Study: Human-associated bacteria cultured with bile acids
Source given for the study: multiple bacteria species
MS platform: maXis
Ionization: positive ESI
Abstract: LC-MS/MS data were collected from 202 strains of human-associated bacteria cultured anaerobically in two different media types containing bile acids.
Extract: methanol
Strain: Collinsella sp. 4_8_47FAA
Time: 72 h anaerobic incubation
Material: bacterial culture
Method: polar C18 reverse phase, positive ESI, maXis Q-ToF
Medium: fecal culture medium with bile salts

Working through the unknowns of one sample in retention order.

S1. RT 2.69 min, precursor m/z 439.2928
- {86.0960, 55} = C5H12N+
- {87.0984, 18}
- {112.0774, 19}
- {116.0711, 32} = C5H10NO2+
- {120.0800, 17} = C8H10N+
- {129.1028, 21} = C6H13N2O+
- {138.0909, 20} = C8H12NO+
- {183.1492, 100} = C10H19N2O+
- {205.0965, 20} = C11H13N2O2+
- {211.1471, 43} = C16H19+
- {212.1454, 17}
- {229.1563, 36} = C14H19N3+•
- {326.2118, 19} = C21H28NO2+
- {428.2397, 16}
Result: Tentative composition C22H39N4O5+. A better scan would help confirm this. (p = 0.79)

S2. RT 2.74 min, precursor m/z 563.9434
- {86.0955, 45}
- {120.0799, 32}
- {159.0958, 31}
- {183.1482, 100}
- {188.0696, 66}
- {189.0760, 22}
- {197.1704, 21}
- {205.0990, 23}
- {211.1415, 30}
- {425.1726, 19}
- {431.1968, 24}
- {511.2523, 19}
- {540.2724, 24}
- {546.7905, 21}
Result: By mass alone: 120.0799 C8H10N+.

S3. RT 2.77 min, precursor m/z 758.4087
- {120.0828, 8}
- {199.1089, 14}
- {217.1357, 13}
- {227.1033, 32}
- {229.1180, 13} = C10H17N2O4+
- {245.1272, 11} = C14H17N2O2+
- {268.1635, 11}
- {326.1725, 7} = C16H20N7O+
- {344.1816, 100}
- {345.1798, 14} = C19H25N2O4+
- {471.2235, 7}
- {491.2470, 7}
- {588.3049, 22}
- {589.2999, 6}
Result: Ion C37H56N7O10+, likely [M+H]+ of C37H55N7O10; structure open. Class: Carboxylic acids and derivatives. (p = 0.86).
Possible structures for C37H55N7O10 [M+H]+ (probability): CC(NC(=O)C(N)C(C)C)C(=O)N1CCCC1C(=O)NC(Cc1ccccc1)C(=O)N1CCCC1C(=O)NC(CCC(=O)O)C(=O)NC(C(=O)O)C(C)C (in silico): 22%; none of these: 78%

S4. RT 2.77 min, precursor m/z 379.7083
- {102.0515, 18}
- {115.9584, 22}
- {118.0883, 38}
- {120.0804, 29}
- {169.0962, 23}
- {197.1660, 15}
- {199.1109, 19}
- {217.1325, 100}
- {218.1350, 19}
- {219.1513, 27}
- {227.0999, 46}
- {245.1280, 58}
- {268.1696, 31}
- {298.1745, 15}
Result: By mass alone: 120.0804 C8H10N+.

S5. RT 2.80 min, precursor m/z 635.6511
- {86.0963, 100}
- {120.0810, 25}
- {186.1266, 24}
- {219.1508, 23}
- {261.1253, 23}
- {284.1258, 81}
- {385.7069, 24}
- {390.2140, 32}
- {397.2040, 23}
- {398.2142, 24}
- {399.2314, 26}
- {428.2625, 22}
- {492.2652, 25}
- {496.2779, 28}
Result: By mass alone: 120.0810 C8H10N+, 86.0963 C5H12N+.

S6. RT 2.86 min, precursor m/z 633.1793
- {303.0865, 12} = C16H15O6+
- {304.0972, 3}
- {325.0682, 3} = C16H14NaO6+
- {331.0987, 18} = C12H20NaO9+
- {332.1021, 2}
- {341.0335, 2}
- {359.0471, 2}
- {395.0662, 2}
- {419.0646, 2}
- {476.1132, 2}
- {483.1132, 6} = C21H23O13+
- {503.0898, 4}
- {521.0978, 2}
- {633.1794, 100} = C28H34NaO15+ precursor
Result: Likely Neohesperidin, COc1ccc(C2CC(=O)c3c(O)cc(OC4OC(CO)C(O)C(O)C4OC4OC(C)C(O)C(O)C4O)cc3O2)cc1O or a close isomer (C28H34O15, [M+Na]+). Class: Flavonoids. (p = 0.83).
Possible structures for C28H34O15 [M+Na]+ (probability): Neohesperidin, COc1ccc(C2CC(=O)c3c(O)cc(OC4OC(CO)C(O)C(O)C4OC4OC(C)C(O)C(O)C4O)cc3O2)cc1O: 9%; Hesperidin, COc1ccc(C2CC(=O)c3c(O)cc(OC4OC(COC5OC(C)C(O)C(O)C5O)C(O)C(O)C4O)cc3O2)cc1O: 6%; COc1cc(C2CC(=O)c3c(O)cc(OC4OC(CO)C(O)C(O)C4OC4OC(C)C(O)C(O)C4O)cc3O2)ccc1O: 6%; COc1ccc(C=CC(=O)c2c(O)cc(OC3OC(CO)C(O)C(O)C3OC3OC(C)C(O)C(O)C3O)cc2O)cc1O: 6%; Clematin, COc1cc(C2CC(=O)c3c(O)cc(OC4OC(COC5OC(C)C(O)C(O)C5O)C(O)C(O)C4O)cc3O2)ccc1O: 4%; none of these: 69%

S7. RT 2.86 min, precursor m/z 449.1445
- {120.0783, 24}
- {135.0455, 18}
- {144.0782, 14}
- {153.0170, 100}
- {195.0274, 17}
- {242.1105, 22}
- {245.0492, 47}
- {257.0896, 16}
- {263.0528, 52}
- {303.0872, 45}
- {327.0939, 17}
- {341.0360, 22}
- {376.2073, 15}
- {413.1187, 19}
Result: Ion formula C22H25O10+; adduct and structure open. A better scan would help confirm this.

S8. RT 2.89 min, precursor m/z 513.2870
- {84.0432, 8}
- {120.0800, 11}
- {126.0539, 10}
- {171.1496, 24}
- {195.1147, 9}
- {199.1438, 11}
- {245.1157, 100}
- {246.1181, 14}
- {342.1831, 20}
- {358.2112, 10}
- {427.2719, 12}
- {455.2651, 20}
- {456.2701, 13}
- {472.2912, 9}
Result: By mass alone: 171.1496 C9H19N2O+, 120.0800 C8H10N+.

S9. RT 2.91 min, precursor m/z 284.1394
- {84.0429, 10}
- {85.0627, 14}
- {108.0404, 10}
- {122.0613, 29}
- {122.1007, 15}
- {128.0471, 11}
- {130.0647, 100} = C9H8N+
- {131.0703, 18}
- {157.0407, 12}
- {159.0912, 31} = C10H11N2+
- {163.0238, 11}
- {170.0596, 30} = C11H8NO+
- {200.8467, 11}
- {250.1058, 18}
Result: [M+H]+ of C16H17N3O2; a weak lead is cyclo(L-Trp-L-Pro), O=C1NC(Cc2c[nH]c3ccccc23)C(=O)N2CCCC12 or something close to it. (p = 0.58).
Possible structures for C16H17N3O2 [M+H]+ (probability): cyclo(L-Trp-L-Pro), O=C1NC(Cc2c[nH]c3ccccc23)C(=O)N2CCCC12: 38%; none of these: 62%

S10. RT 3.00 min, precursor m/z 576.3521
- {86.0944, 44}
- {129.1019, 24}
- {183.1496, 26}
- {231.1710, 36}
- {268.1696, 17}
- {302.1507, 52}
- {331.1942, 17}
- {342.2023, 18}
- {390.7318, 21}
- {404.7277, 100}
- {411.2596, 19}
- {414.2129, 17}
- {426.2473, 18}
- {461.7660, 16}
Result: No annotation.

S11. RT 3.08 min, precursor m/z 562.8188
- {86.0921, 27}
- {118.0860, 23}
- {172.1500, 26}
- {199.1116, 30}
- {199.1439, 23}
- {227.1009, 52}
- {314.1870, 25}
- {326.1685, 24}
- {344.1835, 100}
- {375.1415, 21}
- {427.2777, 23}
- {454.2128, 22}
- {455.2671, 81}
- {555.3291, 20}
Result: By mass alone: 118.0860 C5H12NO2+.

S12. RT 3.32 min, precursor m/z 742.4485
- {86.0965, 50} = C5H12N+
- {120.0808, 63} = C8H10N+
- {129.1009, 47}
- {183.1480, 68}
- {199.1100, 35} = C12H13N3+•
- {211.1429, 100} = C11H19N2O2+
- {227.1019, 33} = C10H15N2O4+
- {245.1308, 35}
- {302.1481, 37}
- {324.2270, 62} = C17H30N3O3+
- {371.2111, 42} = C25H27N2O+
- {399.2003, 37}
- {441.3074, 65} = C22H41N4O5+
- {512.2921, 37} = C23H40N6O7+•
Result: [M+H]+ of C38H59N7O8; a weak lead is CCC(C)C(NC(=O)C1CCCN1C(=O)C(Cc1ccccc1)NC(=O)C1CCCN1C(=O)CN)C(=O)NC(CC(C)C)C(=O)NC(C(=O)O)C(C)C or something close to it. (p = 0.51).
Possible structures for C38H59N7O8 [M+H]+ (probability): CCC(C)C(NC(=O)C(NC(=O)C1CCCN1C(=O)C(Cc1ccccc1)NC(=O)C1CCCN1C(=O)CN)C(C)CC)C(=O)NC(C(=O)O)C(C)C: 30%; CCC(C)C(NC(=O)C1CCCN1C(=O)C(Cc1ccccc1)NC(=O)C1CCCN1C(=O)CN)C(=O)NC(CC(C)C)C(=O)NC(C(=O)O)C(C)C: 25%; none of these: 45%

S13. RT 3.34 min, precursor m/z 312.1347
- {108.0424, 20}
- {112.0496, 11} = C4H6N3O+
- {117.9473, 12}
- {141.8659, 14}
- {156.0815, 84} = C11H10N+
- {186.0976, 12}
- {194.0940, 11} = C11H14O3+•
- {218.8686, 11}
- {224.9095, 12}
- {233.1071, 17} = C16H13N2+ (loss of CH5NO3)
- {234.0957, 13}
- {295.1076, 100} = C17H15N2O3+ (loss of NH3)
- {296.1197, 30}
- {312.1388, 14}
Result: Ion C17H18N3O3+, likely [M+H]+ of C17H17N3O3; structure open. (p = 0.80)

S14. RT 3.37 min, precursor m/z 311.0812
- {92.0496, 16} = C6H6N+ (piece *c1ccc(N)cc1)
- {93.0543, 4}
- {108.0443, 30} = C6H6NO+
- {141.0558, 3}
- {154.0600, 10} = C6H8N3O2+ (piece *Nc1cc(OC)nc(OC)n1)
- {155.0692, 8} = C8H11O3+
- {156.0110, 42} = C6H6NO2S+ (piece *S(=O)(=O)c1ccc(N)cc1)
- {156.0769, 100} = C6H10N3O2+ (piece *Nc1cc(OC)nc(OC)n1)
- {157.0802, 8}
- {173.0589, 5}
- {218.0221, 11} = C6H8N3O4S+ (piece *S(=O)(=O)Nc1cc(OC)nc(OC)n1)
- {230.0782, 8}
- {245.1029, 11} = C12H13N4O2+ (loss of H2O2S)
- {311.0801, 26} = C12H15N4O4S+ precursor
Result: Likely Sulfadimethoxine, COc1cc(NS(=O)(=O)c2ccc(N)cc2)nc(OC)n1 (C12H14N4O4S, [M+H]+). (p = 0.78).
Possible structures for C12H14N4O4S [M+H]+ (probability): Sulfadimethoxine, COc1cc(NS(=O)(=O)c2ccc(N)cc2)nc(OC)n1: 78%; sulphamoprine, COc1cc(OC)nc(NS(=O)(=O)c2ccc(N)cc2)n1: 9%; Sulfadoxine, COc1ncnc(NS(=O)(=O)c2ccc(N)cc2)c1OC: 5%; none of these: 8%

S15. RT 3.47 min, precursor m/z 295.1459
- {85.0398, 9} = C3H5N2O+
- {113.0315, 12}
- {120.0797, 100} = C8H10N+
- {121.0829, 11}
- {131.0751, 16}
- {135.9687, 6}
- {141.0370, 7}
- {157.0199, 8}
- {160.0025, 7}
- {191.9169, 7}
- {218.9368, 6}
- {222.1306, 21}
- {233.0343, 7}
- {267.1469, 8}
Result: Tentative composition C18H19N2O2+. A better scan would help confirm this. (p = 0.86)
